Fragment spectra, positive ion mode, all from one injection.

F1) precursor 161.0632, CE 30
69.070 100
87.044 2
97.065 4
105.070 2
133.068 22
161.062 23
Tentative composition C7H13O2S+. Confidence 0.67. Eluted at 121 s.
Annotated peaks: 69.070 C5H9+ (loss of C2H4O2S); 133.068 C6H13OS+ (loss of CO); 161.062 C7H13O2S+ (precursor)

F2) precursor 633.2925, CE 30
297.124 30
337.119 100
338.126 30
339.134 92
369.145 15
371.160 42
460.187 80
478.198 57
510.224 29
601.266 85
[M+H]+ of C34H40N4O8; best candidate, uncertain: C=CC1=C(C)C(Cc2[nH]c(C3c4[nH]c(CC5NC(=O)C(C)=C5CCO)c(C)c4C(=O)C3C(=O)OC)c(CCC(=O)O)c2C)NC1=O. Likely class: Tetrapyrroles and derivatives. Confidence 0.67. Eluted at 100 s.
Annotated peaks: 297.124 C17H17N2O3+; 337.119 C19H17N2O4+; 338.126 C19H18N2O4+•; 339.134 C19H19N2O4+; 369.145 C20H21N2O5+; 371.160 C20H23N2O5+; 460.187 C26H26N3O5+ (loss of C8H15NO3); 478.198 C26H28N3O6+ (loss of C8H13NO2); 510.224 C27H32N3O7+ (loss of C7H9NO); 601.266 C33H37N4O7+ (loss of CH4O)
Possible structures for C34H40N4O8 [M+H]+ (probability): C=CC1=C(C)C(Cc2[nH]c(C3c4[nH]c(CC5NC(=O)C(C)=C5CCO)c(C)c4C(=O)C3C(=O)OC)c(CCC(=O)O)c2C)NC1=O (0.67); none of these (0.33)

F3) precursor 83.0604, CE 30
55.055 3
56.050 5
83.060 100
Likely formula C4H6N2 ([M+H]+, ion C4H7N2+). Confidence 0.93. Eluted at 104 s.
Annotated peaks: 56.050 C3H6N+ (loss of HCN); 83.060 C4H7N2+ (precursor)
Possible structures for C4H6N2 [M+H]+ (probability): Fomepizole, Cc1cn[nH]c1 (0.19); 4-methylimidazole, Cc1cnc[nH]1 (0.05); N-methylpyrazole, Cn1cccn1 (0.04); 5-methyl-1H-pyrazole, Cc1ccn[nH]1 (0.03); 1-Methylimidazole, Cn1ccnc1 (0.03); none of these (0.66)

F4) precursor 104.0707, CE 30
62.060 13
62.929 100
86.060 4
The ion is C4H10NO2+. Another ion of the same compound would help confirm this. Much of the strong signal is not assigned to this ion. The spectrum may be mixed. Eluted at 98 s.

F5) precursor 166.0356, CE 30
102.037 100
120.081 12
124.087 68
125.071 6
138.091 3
Tentative composition C5H12NOS2+. Confidence 0.57. Eluted at 92 s.
Annotated peaks: 102.037 C4H8NS+ (loss of CH4OS)
Possible structures for C5H11NOS2 [M+H]+ (probability): 4-methylsulfinylbutanethioamide, CS(=O)CCCC(N)=S (0.19); N-[3-[(R)-methylsulfinyl]propyl]methanethioamide, CS(=O)CCCNC=S (0.04); CCCNC(=S)[S+](C)[O-] (in silico) (0.03); none of these (0.74)

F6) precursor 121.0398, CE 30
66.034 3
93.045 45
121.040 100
Likely formula C6H4N2O ([M+H]+, ion C6H5N2O+). Confidence 0.90. Eluted at 102 s.
Annotated peaks: 66.034 C4H4N+ (loss of C2HNO); 93.045 C5H5N2+ (loss of CO); 121.040 C6H5N2O+ (precursor)

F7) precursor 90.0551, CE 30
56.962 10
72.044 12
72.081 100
Tentative composition C3H8NO2+. Much of the strong signal is not assigned to this ion. Eluted at 104 s.

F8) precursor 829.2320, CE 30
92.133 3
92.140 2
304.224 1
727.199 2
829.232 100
The ion is C38H46KO18+. Another ion of the same compound would help confirm this. Eluted at 111 s.

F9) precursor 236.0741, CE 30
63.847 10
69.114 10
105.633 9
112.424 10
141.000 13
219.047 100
[M+NH4]+ of C12H10O2S: Diphenylsulfone, O=S(=O)(c1ccccc1)c1ccccc1. Likely class: Benzene and substituted derivatives. Confidence 0.95. Eluted at 110 s.
Annotated peaks: 141.000 C6H5O2S+ (*S(=O)(=O)c1ccccc1); 219.047 C12H11O2S+ (loss of NH3)
Possible structures for C12H10O2S [M+NH4]+ (probability): Diphenylsulfone, O=S(=O)(c1ccccc1)c1ccccc1 (0.95); none of these (0.05)

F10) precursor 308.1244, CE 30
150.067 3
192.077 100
Likely formula C14H17N3O5 ([M+H]+, ion C14H18N3O5+). Likely class: Pyrimidine nucleosides. Confidence 1.00. Eluted at 100 s.
Annotated peaks: 192.077 C9H10N3O2+ (loss of C5H8O3)
Possible structures for C14H17N3O5 [M+H]+ (probability): CC(=O)Cc1cnc2ccn(C3CC(O)C(CO)O3)c(=O)n12 (0.46); CC(=O)Cc1cn2c(=O)n(C3CC(O)C(CO)O3)ccc2n1 (in silico) (0.05); none of these (0.49)

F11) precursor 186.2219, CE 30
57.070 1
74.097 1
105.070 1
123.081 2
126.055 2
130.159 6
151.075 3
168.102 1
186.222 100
The ion is C12H28N+. Eluted at 94 s.

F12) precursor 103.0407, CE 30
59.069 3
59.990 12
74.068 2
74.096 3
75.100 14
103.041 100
The ion is C4H8NS+. The selected precursor is its M+1 isotope peak. The spectrum may be mixed. Eluted at 94 s.

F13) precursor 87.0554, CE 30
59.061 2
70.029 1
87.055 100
Likely formula C3H6N2O ([M+H]+, ion C3H7N2O+). This scan alone may not settle the call. Confidence 0.92. Eluted at 105 s.
Annotated peaks: 59.061 C2H7N2+ (loss of CO); 70.029 C3H4NO+ (loss of NH3); 87.055 C3H7N2O+ (precursor)
Possible structures for C3H6N2O [M+H]+ (probability): 2-Imidazolidinone, O=C1NCCN1 (0.30); 2-oxopropanimidamide, CC(=O)C(=N)N (0.04); 4,5-dihydro-1,3-oxazol-2-amine, NC1=NCCO1 (0.03); none of these (0.63)

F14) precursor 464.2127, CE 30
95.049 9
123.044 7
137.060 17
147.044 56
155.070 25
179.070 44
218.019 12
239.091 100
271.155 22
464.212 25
Tentative composition C20H34NO11+. Confidence 0.66. Eluted at 118 s.
Annotated peaks: 95.049 C6H7O+; 123.044 C7H7O2+; 137.060 C8H9O2+; 147.044 C9H7O2+; 155.070 C8H11O3+; 179.070 C10H11O3+; 239.091 C12H15O5+; 271.155 C14H23O5+ (loss of C6H11NO6); 464.212 C20H34NO11+ (precursor)

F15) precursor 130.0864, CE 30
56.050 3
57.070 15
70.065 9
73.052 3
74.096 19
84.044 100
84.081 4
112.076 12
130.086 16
Likely formula C6H11NO2 ([M+H]+, ion C6H12NO2+). Confidence 0.85. The spectrum may be mixed. Eluted at 113 s.
Annotated peaks: 57.070 C4H9+ (loss of C2H3NO2); 70.065 C4H8N+ (loss of C2H4O2); 74.096 C4H12N+ (loss of C2O2); 84.044 C4H6NO+ (loss of C2H6O); 84.081 C5H10N+ (loss of CH2O2); 112.076 C6H10NO+ (loss of H2O); 130.086 C6H12NO2+ (precursor)

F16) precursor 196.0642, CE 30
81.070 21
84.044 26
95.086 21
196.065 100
[M+H]+ of C6H13NO4S, probably MES, O=S(=O)(O)CCN1CCOCC1. This scan alone may not settle the call. Confidence 0.88. The spectrum may be mixed. Eluted at 110 s.
Annotated peaks: 81.070 C6H9+ (loss of H5NO4S); 84.044 C4H6NO+ (loss of C2H8O3S); 196.065 C6H14NO4S+ (precursor)
Possible structures for C6H13NO4S [M+H]+ (probability): MES, O=S(=O)(O)CCN1CCOCC1 (0.88); none of these (0.12)

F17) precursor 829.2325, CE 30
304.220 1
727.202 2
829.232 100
Likely formula C38H46O18 ([M+K]+, ion C38H46KO18+). Another ion of the same compound would help confirm this. Confidence 0.89. Eluted at 100 s.
Annotated peaks: 727.202 C34H40KO15+ (loss of C4H6O3); 829.232 C38H46KO18+ (precursor)

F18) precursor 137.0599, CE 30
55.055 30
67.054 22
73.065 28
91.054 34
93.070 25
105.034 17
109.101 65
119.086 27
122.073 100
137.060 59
Likely formula C8H8O2 ([M+H]+, ion C8H9O2+). The spectrum may be mixed. Eluted at 119 s.

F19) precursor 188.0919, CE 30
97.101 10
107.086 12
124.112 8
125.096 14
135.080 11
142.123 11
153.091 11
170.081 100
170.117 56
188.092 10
[M+H]+ of C8H13NO4; best candidate, uncertain: 4-morpholin-4-yl-4-oxobutanoic acid, O=C(O)CCC(=O)N1CCOCC1. The spectrum may be mixed. Eluted at 103 s.

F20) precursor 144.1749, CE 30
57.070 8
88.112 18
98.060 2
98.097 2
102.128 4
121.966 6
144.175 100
Likely formula C9H21N ([M+H]+, ion C9H22N+). Likely class: Organonitrogen compounds. Confidence 0.89. Eluted at 117 s.
Annotated peaks: 57.070 C4H9+ (loss of C5H13N); 88.112 C5H14N+ (loss of C4H8); 102.128 C6H16N+ (loss of C3H6); 144.175 C9H22N+ (precursor)

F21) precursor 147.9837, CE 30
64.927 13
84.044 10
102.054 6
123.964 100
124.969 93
Reads as inorganic or metal-containing ion. Confidence 0.80. Eluted at 96 s.

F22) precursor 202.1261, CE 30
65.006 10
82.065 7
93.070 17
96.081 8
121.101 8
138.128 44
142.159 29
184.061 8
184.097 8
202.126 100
[M+H]+ of C10H19NOS; best candidate, uncertain: 9-methanesulfinylnonanenitrile, C[S+]([O-])CCCCCCCCC#N. Likely class: Sulfoxides. Confidence 0.57. Eluted at 97 s.
Annotated peaks: 65.006 CH5OS+ (loss of C9H15N); 82.065 C5H8N+ (loss of C5H12OS); 93.070 C7H9+ (loss of C3H11NOS); 96.081 C6H10N+ (loss of C4H10OS); 121.101 C9H13+ (loss of CH7NOS); 138.128 C9H16N+ (loss of CH4OS); 142.159 C9H20N+ (loss of COS); 202.126 C10H20NOS+ (precursor)
Possible structures for C10H19NOS [M+H]+ (probability): 9-methanesulfinylnonanenitrile, C[S+]([O-])CCCCCCCCC#N (0.57); none of these (0.43)

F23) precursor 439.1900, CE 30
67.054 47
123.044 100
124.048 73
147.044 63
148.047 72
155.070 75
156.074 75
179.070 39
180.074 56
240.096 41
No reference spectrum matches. No confident formula. Small ions: 155.070 C8H11O3+, 123.044 C7H7O2+, 67.054 C5H7+. Eluted at 120 s.

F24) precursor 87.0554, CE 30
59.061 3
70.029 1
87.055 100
Likely formula C3H6N2O ([M+H]+, ion C3H7N2O+). This scan alone may not settle the call. Confidence 0.90. Eluted at 109 s.
Annotated peaks: 59.061 C2H7N2+ (loss of CO); 70.029 C3H4NO+ (loss of NH3); 87.055 C3H7N2O+ (precursor)
Possible structures for C3H6N2O [M+H]+ (probability): 2-Imidazolidinone, O=C1NCCN1 (0.14); N-(1-aminoethenyl)formamide, C=C(N)NC=O (0.09); 3-oxopropanimidamide, N=C(N)CC=O (0.07); 2-oxopropanimidamide, CC(=O)C(=N)N (0.07); 3-aminoazetidin-2-one, NC1CNC1=O (0.04); none of these (0.59)

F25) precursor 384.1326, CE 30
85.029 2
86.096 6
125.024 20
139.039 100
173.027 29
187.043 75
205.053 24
Likely formula C14H22O9S ([M+NH4]+, ion C14H26NO9S+). Confidence 0.84. Eluted at 113 s.
Annotated peaks: 125.024 C6H5O3+; 139.039 C7H7O3+; 173.027 C7H9O3S+; 187.043 C8H11O3S+ (loss of C6H15NO6); 205.053 C8H13O4S+ (loss of C6H13NO5)

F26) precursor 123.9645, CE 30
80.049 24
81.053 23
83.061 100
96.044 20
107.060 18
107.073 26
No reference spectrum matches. No confident formula. The spectrum may be mixed. Eluted at 96 s.

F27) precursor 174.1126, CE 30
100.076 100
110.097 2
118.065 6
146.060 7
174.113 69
Likely formula C8H15NO3 ([M+H]+, ion C8H16NO3+). Confidence 0.89. Eluted at 95 s.
Annotated peaks: 100.076 C5H10NO+ (loss of C3H6O2); 174.113 C8H16NO3+ (precursor)

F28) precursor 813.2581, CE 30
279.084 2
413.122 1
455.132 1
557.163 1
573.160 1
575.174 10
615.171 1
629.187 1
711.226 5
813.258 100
Likely formula C38H46O18 ([M+Na]+, ion C38H46NaO18+). Another ion of the same compound would help confirm this. Confidence 0.88. Eluted at 111 s.
Annotated peaks: 279.084 C12H16NaO6+; 413.122 C20H22NaO8+; 455.132 C22H24NaO9+; 557.163 C26H30NaO12+; 575.174 C26H32NaO13+; 615.171 C30H31O14+ (loss of C8H15NaO4); 629.187 C31H33O14+ (loss of C7H13NaO4); 711.226 C34H40NaO15+ (loss of C4H6O3); 813.258 C38H46NaO18+ (precursor)

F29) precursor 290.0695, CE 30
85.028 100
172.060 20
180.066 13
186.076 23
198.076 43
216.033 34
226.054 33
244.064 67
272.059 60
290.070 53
Likely formula C11H15NO6S ([M+H]+, ion C11H16NO6S+). Likely class: Carboxylic acids and derivatives. Confidence 0.88. Eluted at 102 s.
Annotated peaks: 85.028 C4H5O2+; 172.060 C7H10NO4+ (loss of C4H6O2S); 180.066 C9H10NO3+ (loss of C2H6O3S); 186.076 C8H12NO4+ (loss of C3H4O2S); 198.076 C9H12NO4+ (loss of C2H4O2S); 216.033 C8H10NO4S+ (loss of C3H6O2); 226.054 C10H12NO3S+ (loss of CH2O2 + H2O); 244.064 C10H14NO4S+ (loss of CH2O2); 272.059 C11H14NO5S+ (loss of H2O); 290.070 C11H16NO6S+ (precursor)

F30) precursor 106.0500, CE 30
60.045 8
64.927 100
The ion is C3H8NO3+. Much of the strong signal is not assigned to this ion. The spectrum may be mixed. Eluted at 97 s.

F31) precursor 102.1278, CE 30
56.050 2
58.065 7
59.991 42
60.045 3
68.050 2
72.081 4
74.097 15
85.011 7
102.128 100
The ion is C6H16N+. The spectrum may be mixed. Eluted at 93 s.

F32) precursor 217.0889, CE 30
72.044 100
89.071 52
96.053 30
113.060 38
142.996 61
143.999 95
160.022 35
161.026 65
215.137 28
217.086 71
Probably not a sample metabolite as such: magnesium adduct ion, MgC4H16N3O4Na+. Confidence 0.55. The spectrum may be mixed. Eluted at 110 s.

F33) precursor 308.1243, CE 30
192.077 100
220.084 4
The ion is C14H18N3O5+. This scan alone may not settle the call. Confidence 0.96. Eluted at 104 s.
Annotated peaks: 192.077 C9H10N3O2+ (loss of C5H8O3)

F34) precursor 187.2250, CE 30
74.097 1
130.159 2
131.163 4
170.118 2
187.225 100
The ion is C12H28N+. The selected precursor is its M+1 isotope peak. Eluted at 97 s.

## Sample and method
Organism or sample type: Arabidopsis thaliana
MS platform: Thermo Q Exactive HF hybrid Orbitrap
Material: plant tissue
Method: HILIC amide, positive mode
Project: Arabidopsis Nit1 knockout metabolomics
Repository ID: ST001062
